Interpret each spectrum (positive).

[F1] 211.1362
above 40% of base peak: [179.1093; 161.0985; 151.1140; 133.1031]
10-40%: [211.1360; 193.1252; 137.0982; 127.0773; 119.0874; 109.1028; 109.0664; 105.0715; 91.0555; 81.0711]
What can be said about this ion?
Precursor loses H2O to 193.1252, CH4O to 179.1093, C2H4O2 to 151.1140. RT = 8.6 min

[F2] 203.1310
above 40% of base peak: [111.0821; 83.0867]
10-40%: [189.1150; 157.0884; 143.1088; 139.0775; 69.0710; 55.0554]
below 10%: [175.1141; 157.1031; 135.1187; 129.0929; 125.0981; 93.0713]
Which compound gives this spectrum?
Precursor loses C2H6O to 157.0884, C2H4O2 to 143.1088. RT = 8.9 min

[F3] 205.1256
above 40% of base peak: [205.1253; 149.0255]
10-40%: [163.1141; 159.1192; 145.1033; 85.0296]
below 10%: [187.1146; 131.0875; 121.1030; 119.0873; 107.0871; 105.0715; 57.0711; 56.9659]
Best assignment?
Precursor loses C2H2O to 163.1141, CH2O2 to 159.1192, C2H4O2 to 145.1033. RT = 8.6 min

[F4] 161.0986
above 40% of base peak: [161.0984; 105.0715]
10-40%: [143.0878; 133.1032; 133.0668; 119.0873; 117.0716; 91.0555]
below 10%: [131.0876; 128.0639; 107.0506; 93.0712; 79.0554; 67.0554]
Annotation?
Precursor loses H2O to 143.0878, CO to 133.1032, C2H4 to 133.0668, C2H2O to 119.0873. RT = 8.6 min

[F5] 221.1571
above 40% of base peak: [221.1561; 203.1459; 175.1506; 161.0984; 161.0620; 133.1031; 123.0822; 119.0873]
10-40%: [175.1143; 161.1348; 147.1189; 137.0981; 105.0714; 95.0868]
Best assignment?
Precursor loses H2O to 203.1459, CH2O2 to 175.1506, C2H6O to 175.1143, C2H4O2 to 161.1348. RT = 8.6 min

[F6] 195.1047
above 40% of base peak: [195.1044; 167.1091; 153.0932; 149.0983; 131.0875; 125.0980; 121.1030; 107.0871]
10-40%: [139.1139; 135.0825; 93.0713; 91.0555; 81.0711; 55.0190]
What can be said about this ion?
Precursor loses CO to 167.1091, C2H2O to 153.0932, CH2O2 to 149.0983, CH2O2 + H2O to 131.0875. RT = 8.5 min

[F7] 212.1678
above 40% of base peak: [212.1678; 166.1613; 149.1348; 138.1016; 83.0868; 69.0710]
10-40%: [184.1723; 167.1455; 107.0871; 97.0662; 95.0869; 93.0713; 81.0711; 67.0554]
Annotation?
Precursor loses CO to 184.1723, CH3NO to 167.1455, CH2O2 to 166.1613. RT = 8.9 min

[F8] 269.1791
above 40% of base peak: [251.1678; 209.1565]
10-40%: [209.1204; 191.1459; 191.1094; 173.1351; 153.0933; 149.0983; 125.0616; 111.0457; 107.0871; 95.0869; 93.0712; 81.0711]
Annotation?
Precursor loses H2O to 251.1678. RT = 8.7 min

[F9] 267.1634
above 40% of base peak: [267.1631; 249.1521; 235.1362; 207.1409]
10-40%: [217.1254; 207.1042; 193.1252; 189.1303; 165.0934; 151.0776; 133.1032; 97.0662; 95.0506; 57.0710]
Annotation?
Precursor loses H2O to 249.1521, CH4O to 235.1362. RT = 8.5 min

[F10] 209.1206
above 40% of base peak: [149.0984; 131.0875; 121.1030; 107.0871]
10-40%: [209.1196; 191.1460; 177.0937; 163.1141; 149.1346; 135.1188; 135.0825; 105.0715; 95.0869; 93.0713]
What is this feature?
Precursor loses CH4O to 177.0937, CH2O2 to 163.1141, C2H4O2 to 149.0984. RT = 8.9 min

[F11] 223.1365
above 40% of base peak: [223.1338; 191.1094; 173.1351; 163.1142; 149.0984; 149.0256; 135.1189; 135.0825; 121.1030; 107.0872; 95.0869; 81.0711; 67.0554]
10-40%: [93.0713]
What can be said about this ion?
Precursor loses CH4O to 191.1094, C2H4O2 to 163.1142. RT = 8.7 min

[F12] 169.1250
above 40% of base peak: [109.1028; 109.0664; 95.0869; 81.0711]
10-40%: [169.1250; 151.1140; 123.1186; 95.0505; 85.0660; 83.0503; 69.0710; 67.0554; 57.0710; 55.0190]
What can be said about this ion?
Precursor loses H2O to 151.1140, CH2O2 to 123.1186, C2H4O2 to 109.1028. RT = 8.5 min

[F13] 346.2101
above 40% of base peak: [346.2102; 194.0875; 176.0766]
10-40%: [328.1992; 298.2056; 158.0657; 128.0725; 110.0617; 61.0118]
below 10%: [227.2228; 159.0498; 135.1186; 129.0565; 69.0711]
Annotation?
Precursor loses H2O to 328.1992, CH4S to 298.2056. RT = 8.5 min

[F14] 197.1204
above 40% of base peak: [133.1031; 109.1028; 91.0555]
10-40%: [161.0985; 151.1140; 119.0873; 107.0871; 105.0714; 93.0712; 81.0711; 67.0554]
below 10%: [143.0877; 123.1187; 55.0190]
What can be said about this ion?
Precursor loses 2 H2O to 161.0985, CH2O2 to 151.1140. RT = 8.7 min

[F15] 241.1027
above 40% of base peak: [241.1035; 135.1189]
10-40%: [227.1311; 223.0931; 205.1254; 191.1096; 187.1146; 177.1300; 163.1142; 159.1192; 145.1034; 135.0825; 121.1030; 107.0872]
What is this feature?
Precursor loses H2O to 223.0931, HCl to 205.1254. RT = 8.8 min

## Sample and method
Source given for the study: environmental samples
Study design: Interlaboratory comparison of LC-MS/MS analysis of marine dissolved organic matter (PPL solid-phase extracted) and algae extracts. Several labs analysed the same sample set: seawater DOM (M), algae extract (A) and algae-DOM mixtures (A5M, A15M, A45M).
Run details: extract: PPL solid-phase extraction; material: marine dissolved organic matter, PPL extract; method: laboratory 16
Project: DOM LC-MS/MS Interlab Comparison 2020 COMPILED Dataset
